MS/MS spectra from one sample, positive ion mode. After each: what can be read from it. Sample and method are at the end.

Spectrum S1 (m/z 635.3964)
229.1416; 10
563.3746; 238 [C27H56NaO10+ (C3H4O2 lost)]
564.3777; 38
635.3967; 999 [C30H60NaO12+ (precursor)]
Annotation: C30H60NaO12+; most likely C30H60O12 as [M+Na]+. No structure assigned. Another ion of the same compound would help confirm this. Estimated probability 0.88. Retention 499 s.

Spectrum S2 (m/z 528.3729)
59.0465; 43
59.0495; 313 [C3H7O+]
73.0646; 36
87.0436; 999 [C4H7O2+]
101.0594; 55 [C5H9O2+]
115.0745; 44 [C6H11O2+]
117.0905; 370 [C6H13O2+]
145.0856; 117 [C7H13O3+]
175.1325; 101 [C9H19O3+]
233.1741; 35
Annotation: C25H54NO10+; most likely C25H50O10 as [M+NH4]+. No structure assigned. Estimated probability 0.87. Retention 501 s.

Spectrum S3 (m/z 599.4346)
57.0342; 47 [C3H5O+]
59.0469; 281
59.0499; 743 [C3H7O+]
99.0805; 83 [C6H11O+]
115.0751; 246 [C6H11O2+]
117.0906; 999 [C6H13O2+]
175.1328; 222 [C9H19O3+]
229.1400; 189
410.2222; 105
411.2224; 77
Annotation: Tentatively PPG (10), CC(O)COC(C)COC(C)COC(C)COC(C)COC(C)COC(C)COC(C)COC(C)COC(C)CO (C30H62O11, [M+H]+). Likely class: Organooxygen compounds. This scan alone may not settle the call. Estimated probability 0.56. Retention 503 s.
Ranked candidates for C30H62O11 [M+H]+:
- PPG (10), CC(O)COC(C)COC(C)COC(C)COC(C)COC(C)COC(C)COC(C)COC(C)COC(C)CO: 56%
- CC(O)COC(C)COC(C)COC(C)COC(C)COCC(C)OCC(C)OCC(C)OCC(C)OCC(C)O: 14%
- other: 30%

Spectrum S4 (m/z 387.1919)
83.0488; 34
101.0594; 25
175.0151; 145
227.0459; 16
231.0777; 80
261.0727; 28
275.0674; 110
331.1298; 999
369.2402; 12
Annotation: Best ion formula, uncertain: C21H27N2O5+. This scan alone may not settle the call. Retention 507 s.

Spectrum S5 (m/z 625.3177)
139.0741; 22
189.1124; 39 [C9H17O4+]
211.0934; 341 [C9H16NaO4+]
227.1270; 118 [C12H19O4+]
229.1412; 34
249.1100; 35
415.2306; 59
437.2130; 966 [C21H34NaO8+ (C9H16O4 lost)]
451.2307; 25
625.3174; 999 [C30H50NaO12+ (precursor)]
Annotation: Best ion formula, uncertain: C30H50NaO12+. Retention 509 s.

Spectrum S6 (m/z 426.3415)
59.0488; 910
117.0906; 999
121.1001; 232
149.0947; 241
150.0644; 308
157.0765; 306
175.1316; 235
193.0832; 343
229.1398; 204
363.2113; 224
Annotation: The ion is C21H48NO7+. This scan alone may not settle the call. Retention 513 s.

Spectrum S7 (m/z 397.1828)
95.0851; 15 [C7H11+]
109.1004; 19 [C8H13+]
281.0981; 127 [C12H18NaO6+ (C6H12O2 lost)]
281.1339; 22
295.1141; 25 [C13H20NaO6+ (C5H10O2 lost)]
327.1403; 120 [C14H24NaO7+ (C4H6O lost)]
341.1196; 87 [C14H22NaO8+ (C4H8 lost)]
379.3124; 153
383.9979; 14
397.1807; 999 [C18H30NaO8+ (precursor)]
Annotation: Best ion formula, uncertain: C18H30NaO8+. Estimated probability 0.60. Retention 514 s.

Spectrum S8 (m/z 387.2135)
125.0953; 14 [C8H13O+]
173.0954; 9 [C12H13O+]
189.1109; 10 [C9H17O4+ (C12H15NaO lost)]
249.1079; 10
302.1248; 12
303.1311; 11
327.1568; 9 [C18H24NaO4+ (C3H8O lost)]
369.2043; 11
369.2398; 13
387.2119; 999 [C21H32NaO5+ (precursor)]
Annotation: Best ion formula, uncertain: C21H32NaO5+. Estimated probability 0.88. Retention 518 s.
Ranked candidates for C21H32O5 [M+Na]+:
- Tetrahydrocortisone, CC12CCC(O)CC1CCC1C2C(=O)CC2(C)C1CCC2(O)C(=O)CO: 26%
- COC(=O)C1(C)CCCC2(C)C3CC4OOC3(C=C4C(C)(C)O)CCC12: 6%
- C=CC1(C)CCC2C3(C)CCC(=O)C(C)(C)C3CC(OC(C)=O)C2(O)O1: 4%
- other: 64%

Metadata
Source given for the study: environmental samples
MS platform: LTQ Orbitrap Elite
Sample metadata: material: sea spray aerosol on filter
Title: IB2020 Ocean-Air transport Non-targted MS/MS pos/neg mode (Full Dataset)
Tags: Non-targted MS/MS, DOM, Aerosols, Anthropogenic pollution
